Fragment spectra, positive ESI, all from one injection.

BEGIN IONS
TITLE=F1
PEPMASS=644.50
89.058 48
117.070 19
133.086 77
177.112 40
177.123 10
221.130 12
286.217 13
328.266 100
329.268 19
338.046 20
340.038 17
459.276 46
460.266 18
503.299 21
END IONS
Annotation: Small ions: 133.086 C6H13O3+, 117.070 C9H9+. Retention 713 s.

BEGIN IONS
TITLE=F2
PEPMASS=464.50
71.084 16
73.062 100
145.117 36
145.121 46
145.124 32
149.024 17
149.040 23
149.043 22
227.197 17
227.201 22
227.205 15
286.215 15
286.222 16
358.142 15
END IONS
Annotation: Unassigned. Retention 710 s.

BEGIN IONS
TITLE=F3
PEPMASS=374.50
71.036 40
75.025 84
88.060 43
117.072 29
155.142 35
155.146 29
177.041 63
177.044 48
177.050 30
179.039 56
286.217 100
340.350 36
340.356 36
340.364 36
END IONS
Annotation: No annotation. Retention 674 s.

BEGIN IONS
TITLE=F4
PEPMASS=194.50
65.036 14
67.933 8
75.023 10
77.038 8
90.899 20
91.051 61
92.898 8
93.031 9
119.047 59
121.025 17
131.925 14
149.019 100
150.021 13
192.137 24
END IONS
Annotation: No confident match or formula. Retention 707 s.

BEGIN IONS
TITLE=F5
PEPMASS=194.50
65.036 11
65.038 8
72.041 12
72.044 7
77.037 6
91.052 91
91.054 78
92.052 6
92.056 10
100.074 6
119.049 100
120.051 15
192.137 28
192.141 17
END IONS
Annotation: No annotation. Retention 695 s.

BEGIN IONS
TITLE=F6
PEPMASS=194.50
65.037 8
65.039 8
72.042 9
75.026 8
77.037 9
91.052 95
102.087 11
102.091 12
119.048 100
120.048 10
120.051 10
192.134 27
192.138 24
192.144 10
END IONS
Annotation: Not annotated. Retention 702 s.

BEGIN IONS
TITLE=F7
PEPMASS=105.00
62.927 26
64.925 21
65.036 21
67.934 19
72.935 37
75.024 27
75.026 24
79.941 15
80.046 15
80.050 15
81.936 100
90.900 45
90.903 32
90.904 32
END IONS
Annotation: No annotation. Retention 709 s.

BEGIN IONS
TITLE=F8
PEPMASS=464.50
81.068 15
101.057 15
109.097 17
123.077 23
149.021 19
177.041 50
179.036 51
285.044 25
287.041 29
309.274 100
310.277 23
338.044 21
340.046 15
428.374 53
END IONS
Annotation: Unassigned. Retention 686 s.

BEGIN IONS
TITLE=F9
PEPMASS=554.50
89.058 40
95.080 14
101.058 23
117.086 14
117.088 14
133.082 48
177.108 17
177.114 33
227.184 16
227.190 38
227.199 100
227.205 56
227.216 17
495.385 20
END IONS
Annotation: No confident match or formula. Retention 710 s.

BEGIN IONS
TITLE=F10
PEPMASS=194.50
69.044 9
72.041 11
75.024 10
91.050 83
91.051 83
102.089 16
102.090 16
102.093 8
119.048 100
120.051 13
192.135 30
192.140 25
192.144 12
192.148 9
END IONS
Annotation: No confident match or formula. Retention 703 s.

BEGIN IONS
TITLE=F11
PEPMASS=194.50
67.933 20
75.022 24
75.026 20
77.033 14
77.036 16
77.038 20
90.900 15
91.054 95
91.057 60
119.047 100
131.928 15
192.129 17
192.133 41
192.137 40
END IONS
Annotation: Not annotated. Retention 713 s.

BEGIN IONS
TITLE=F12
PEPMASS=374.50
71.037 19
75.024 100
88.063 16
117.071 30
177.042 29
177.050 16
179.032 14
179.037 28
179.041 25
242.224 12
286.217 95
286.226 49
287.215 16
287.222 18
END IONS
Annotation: Unknown. Retention 680 s.

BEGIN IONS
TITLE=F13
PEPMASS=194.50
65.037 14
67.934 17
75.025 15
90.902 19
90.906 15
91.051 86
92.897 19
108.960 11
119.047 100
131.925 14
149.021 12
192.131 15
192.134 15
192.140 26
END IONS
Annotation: No confident match or formula. Retention 710 s.

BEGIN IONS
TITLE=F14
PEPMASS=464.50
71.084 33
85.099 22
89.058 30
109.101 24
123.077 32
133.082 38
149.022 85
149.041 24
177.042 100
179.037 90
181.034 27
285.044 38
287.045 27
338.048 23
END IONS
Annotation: Small ions: 109.101 C8H13+. Retention 700 s.

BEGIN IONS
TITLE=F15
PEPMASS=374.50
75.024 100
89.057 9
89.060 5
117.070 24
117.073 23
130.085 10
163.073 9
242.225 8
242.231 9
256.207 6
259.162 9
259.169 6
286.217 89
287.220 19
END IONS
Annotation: Small ions: 117.070 C9H9+, 89.060 C4H9O2+. Retention 705 s.

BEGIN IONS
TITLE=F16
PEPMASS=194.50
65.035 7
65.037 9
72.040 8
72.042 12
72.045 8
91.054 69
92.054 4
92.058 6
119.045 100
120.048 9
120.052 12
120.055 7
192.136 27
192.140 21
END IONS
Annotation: Unknown. Retention 691 s.

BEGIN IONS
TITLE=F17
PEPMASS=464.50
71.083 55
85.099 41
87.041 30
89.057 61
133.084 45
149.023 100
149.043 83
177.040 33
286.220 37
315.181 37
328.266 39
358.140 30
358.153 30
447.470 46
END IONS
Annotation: Unknown. Retention 713 s.

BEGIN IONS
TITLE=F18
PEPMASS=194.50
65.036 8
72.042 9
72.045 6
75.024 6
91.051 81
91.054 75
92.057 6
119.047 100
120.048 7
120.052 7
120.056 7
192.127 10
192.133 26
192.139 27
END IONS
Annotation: No annotation. Retention 694 s.

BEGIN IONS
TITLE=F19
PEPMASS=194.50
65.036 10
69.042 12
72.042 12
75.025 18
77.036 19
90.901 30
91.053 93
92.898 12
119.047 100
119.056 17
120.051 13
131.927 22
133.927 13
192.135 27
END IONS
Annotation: No confident match or formula. Retention 712 s.

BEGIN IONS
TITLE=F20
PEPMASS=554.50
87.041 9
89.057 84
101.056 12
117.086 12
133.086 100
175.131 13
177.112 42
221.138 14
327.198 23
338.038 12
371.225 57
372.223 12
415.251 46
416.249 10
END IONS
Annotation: Small ions: 133.086 C6H13O3+. Retention 713 s.

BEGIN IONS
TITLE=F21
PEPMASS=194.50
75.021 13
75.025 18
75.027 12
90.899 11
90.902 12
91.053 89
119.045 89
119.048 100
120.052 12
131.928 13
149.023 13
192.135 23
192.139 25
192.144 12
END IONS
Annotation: No confident match or formula. Retention 711 s.

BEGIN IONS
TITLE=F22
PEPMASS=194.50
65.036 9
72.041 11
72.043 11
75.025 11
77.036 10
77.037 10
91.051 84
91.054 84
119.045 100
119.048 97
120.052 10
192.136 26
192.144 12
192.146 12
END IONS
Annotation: Not annotated. Retention 701 s.

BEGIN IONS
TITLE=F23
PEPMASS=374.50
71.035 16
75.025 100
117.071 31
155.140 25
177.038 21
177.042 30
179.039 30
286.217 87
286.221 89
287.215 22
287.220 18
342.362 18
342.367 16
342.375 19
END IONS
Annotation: No confident match or formula. Retention 679 s.

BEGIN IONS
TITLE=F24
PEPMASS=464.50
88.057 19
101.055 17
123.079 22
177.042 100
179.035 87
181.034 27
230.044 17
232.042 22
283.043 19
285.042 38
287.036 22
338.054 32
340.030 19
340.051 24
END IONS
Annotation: No confident match or formula. Retention 681 s.

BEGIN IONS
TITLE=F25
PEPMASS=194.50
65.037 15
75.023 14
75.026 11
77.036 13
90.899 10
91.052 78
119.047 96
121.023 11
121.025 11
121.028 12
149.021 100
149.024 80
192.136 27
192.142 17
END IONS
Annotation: No confident match or formula. Retention 706 s.

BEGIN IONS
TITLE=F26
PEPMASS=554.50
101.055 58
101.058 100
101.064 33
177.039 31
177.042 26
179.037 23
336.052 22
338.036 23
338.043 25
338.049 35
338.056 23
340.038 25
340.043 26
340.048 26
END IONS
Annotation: No annotation. Retention 693 s.

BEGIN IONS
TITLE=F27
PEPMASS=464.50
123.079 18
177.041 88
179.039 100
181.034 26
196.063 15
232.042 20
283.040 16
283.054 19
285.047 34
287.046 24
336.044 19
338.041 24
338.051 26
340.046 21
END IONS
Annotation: Unknown. Retention 684 s.

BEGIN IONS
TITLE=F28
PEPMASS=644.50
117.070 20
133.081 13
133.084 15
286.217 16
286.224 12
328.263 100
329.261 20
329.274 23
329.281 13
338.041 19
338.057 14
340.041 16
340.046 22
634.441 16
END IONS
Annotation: Small ions: 117.070 C9H9+. Retention 712 s.

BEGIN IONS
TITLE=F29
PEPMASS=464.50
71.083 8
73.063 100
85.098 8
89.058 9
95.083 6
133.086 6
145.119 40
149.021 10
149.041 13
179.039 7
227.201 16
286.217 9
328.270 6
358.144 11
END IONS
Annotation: Small ions: 133.086 C6H13O3+. Retention 711 s.

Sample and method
Species named by the depositors: Water
Method: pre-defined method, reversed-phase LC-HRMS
Material: drinking water passive sampler extract
